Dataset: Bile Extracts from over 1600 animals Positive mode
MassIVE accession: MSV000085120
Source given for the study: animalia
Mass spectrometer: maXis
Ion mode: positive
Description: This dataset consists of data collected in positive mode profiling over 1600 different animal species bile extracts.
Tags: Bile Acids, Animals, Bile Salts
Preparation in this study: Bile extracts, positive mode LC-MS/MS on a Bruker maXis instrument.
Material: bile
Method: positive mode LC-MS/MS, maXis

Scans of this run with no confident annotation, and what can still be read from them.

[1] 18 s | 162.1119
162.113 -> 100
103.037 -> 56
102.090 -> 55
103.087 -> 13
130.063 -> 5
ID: Composition C7H16NO3+; not identified further.

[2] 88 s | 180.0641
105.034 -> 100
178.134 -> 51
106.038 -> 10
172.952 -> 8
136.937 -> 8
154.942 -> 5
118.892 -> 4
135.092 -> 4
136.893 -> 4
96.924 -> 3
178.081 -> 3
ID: Best ion formula, uncertain: C9H10NO3+.
Annotated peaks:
105.034: C7H5O+

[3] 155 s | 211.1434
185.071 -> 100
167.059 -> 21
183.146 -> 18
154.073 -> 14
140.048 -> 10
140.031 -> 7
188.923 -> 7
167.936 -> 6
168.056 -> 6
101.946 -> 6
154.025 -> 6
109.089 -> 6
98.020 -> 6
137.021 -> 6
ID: Best ion formula, uncertain: C11H19N2O2+. A better scan would help confirm this. Much of the strong signal is not assigned to this ion.

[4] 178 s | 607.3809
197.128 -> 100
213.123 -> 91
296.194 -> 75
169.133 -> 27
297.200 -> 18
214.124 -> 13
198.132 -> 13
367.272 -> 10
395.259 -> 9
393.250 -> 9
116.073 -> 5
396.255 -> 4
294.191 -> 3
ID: [M+H]+ of C30H50N6O7; a weak lead is CC(C)C(NC(=O)C1CCCN1)C(=O)NC(C(=O)NC(C(=O)N1CCCC1C(=O)N1CCCC1C(=O)O)C(C)C)C(C)C or something close to it.
Possible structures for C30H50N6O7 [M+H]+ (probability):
CC(C)C(NC(=O)C1CCCN1)C(=O)NC(C(=O)NC(C(=O)N1CCCC1C(=O)N1CCCC1C(=O)O)C(C)C)C(C)C, p=0.63
CC(C)C(N)C(=O)N1CCCC1C(=O)NC(C(=O)NC(C(=O)N1CCCC1C(=O)N1CCCC1C(=O)O)C(C)C)C(C)C (in silico), p=0.04
something else, p=0.33
Annotated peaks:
393.250: C20H33N4O4+
213.123: C10H17N2O3+
197.128: C10H17N2O2+
169.133: C9H17N2O+

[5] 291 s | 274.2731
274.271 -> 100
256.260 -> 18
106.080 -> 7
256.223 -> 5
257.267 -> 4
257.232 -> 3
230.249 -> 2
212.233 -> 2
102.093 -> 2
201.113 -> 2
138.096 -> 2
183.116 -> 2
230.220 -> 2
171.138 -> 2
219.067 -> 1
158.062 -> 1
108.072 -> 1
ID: Ion C16H36NO2+, likely [M+H]+ of C16H35NO2; structure open.

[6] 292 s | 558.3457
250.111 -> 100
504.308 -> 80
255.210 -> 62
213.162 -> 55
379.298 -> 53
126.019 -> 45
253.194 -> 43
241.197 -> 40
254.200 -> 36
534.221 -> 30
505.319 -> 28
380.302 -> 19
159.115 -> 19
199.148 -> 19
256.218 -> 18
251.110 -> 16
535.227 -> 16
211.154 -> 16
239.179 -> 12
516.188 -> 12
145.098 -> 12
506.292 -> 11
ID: [M+H]+ of C29H51NO7S; a weak lead is CC(CCCC(C)C1CCC2C3C(O)CC4CC(O)CCC4(C)C3CC(O)C12C)C(=O)NCCS(=O)(=O)O or something close to it.
Possible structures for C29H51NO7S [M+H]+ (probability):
CC(CCCC(C)C1CCC2C3C(O)CC4CC(O)CCC4(C)C3CC(O)C12C)C(=O)NCCS(=O)(=O)O, p=0.27
CC(CCCC(C)C1C(O)CC2C3C(O)CC4CC(O)CCC4(C)C3CCC21C)C(=O)NCCS(=O)(=O)O (in silico), p=0.06
CC(CCCC(C)C1CCC2C3C(O)CC4CC(O)CC(O)C4(C)C3CCC12C)C(=O)NCCS(=O)(=O)O, p=0.05
something else, p=0.62
Annotated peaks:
506.292: C28H44NO5S+
505.319: C26H49O7S+
255.210: C19H27+
253.194: C19H25+
250.111: C10H20NO4S+
241.197: C15H29S+
239.179: C18H23+
213.162: C16H21+
199.148: C15H19+
159.115: C12H15+
126.019: C5H4NO3+

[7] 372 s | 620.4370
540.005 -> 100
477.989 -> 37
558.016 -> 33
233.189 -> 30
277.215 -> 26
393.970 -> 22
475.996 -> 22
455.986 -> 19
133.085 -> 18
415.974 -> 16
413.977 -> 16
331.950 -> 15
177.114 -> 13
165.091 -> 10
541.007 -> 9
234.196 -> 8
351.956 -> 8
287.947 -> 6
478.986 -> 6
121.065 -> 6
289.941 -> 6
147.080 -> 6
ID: Composition C32H62NO10+; not identified further. A better scan would help confirm this. Much of the strong signal is not assigned to this ion.

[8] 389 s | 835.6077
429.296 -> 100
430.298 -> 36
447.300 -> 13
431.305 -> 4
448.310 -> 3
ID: Best ion formula, uncertain: C50H84NaO8+.

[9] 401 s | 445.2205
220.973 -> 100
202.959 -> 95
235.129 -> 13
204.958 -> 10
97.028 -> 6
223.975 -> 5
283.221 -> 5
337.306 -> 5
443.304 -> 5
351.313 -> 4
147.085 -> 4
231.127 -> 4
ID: [M+Na]+ of C20H38O7S, probably Docusate, CCCCC(CC)COC(=O)CC(C(=O)OCC(CC)CCCC)S(=O)(=O)O.
Possible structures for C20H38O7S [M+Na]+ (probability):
Docusate, CCCCC(CC)COC(=O)CC(C(=O)OCC(CC)CCCC)S(=O)(=O)O, p=0.88
something else, p=0.12
Annotated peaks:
283.221: C15H32NaO3+
235.129: C12H20NaO3+
97.028: C5H5O2+

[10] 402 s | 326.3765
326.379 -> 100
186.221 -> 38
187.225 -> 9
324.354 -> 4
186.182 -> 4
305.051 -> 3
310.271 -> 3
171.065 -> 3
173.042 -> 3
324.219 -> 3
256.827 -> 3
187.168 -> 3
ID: [M]+ of C22H48N; a weak lead is Didecyl-dimethylammonium, CCCCCCCCCC[N+](C)(C)CCCCCCCCCC or something close to it.
Possible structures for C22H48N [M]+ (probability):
Didecyl-dimethylammonium, CCCCCCCCCC[N+](C)(C)CCCCCCCCCC, p=0.55
something else, p=0.45
Annotated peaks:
326.379: C22H48N+ precursor
186.221: C12H28N+

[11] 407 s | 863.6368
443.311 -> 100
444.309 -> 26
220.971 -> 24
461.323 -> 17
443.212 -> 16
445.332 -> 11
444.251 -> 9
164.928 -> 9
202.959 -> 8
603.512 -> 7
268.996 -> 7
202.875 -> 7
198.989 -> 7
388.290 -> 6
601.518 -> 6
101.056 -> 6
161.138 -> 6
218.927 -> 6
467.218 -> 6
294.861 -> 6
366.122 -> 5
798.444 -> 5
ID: Composition C52H88NaO8+; not identified further. A better scan would help confirm this.
Annotated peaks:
445.332: C28H45O4+

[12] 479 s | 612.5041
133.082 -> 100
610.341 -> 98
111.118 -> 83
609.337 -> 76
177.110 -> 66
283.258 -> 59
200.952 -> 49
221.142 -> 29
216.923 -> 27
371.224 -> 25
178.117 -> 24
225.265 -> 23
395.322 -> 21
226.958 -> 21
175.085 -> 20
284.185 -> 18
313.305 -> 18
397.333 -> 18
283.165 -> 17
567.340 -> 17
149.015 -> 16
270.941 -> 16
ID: Best ion formula, uncertain: C32H70NO9+. Much of the strong signal is not assigned to this ion.

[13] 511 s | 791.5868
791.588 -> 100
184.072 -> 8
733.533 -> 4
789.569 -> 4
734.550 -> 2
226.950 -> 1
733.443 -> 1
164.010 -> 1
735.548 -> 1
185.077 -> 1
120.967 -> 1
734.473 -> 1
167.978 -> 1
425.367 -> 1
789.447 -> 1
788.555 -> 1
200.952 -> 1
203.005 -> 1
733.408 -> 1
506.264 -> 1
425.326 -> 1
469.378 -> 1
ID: Tentatively the lipid PC 34:2;O (C42H80NO9P, [M+NH4]+). This ion alone may not settle the call.
Annotated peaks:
791.588: C42H84N2O9P+ precursor
733.533: C40H78O9P+
184.072: C5H15NO4P+
164.010: C4H7NO4P+
120.967: C2H2O4P+

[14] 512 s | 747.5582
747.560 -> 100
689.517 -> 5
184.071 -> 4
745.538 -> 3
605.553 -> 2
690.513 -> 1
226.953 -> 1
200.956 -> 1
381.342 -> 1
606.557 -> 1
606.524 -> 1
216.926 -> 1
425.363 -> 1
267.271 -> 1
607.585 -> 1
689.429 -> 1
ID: Tentatively the lipid PC 32:2 (C40H76NO8P, [M+NH4]+). A better scan would help confirm this.
Annotated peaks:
747.560: C40H80N2O8P+ precursor
689.517: C37H74N2O7P+
184.071: C5H15NO4P+

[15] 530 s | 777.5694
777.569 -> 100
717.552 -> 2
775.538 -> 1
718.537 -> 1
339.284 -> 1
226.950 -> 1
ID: Best ion formula, uncertain: C46H82O7P+. This ion alone may not settle the call.
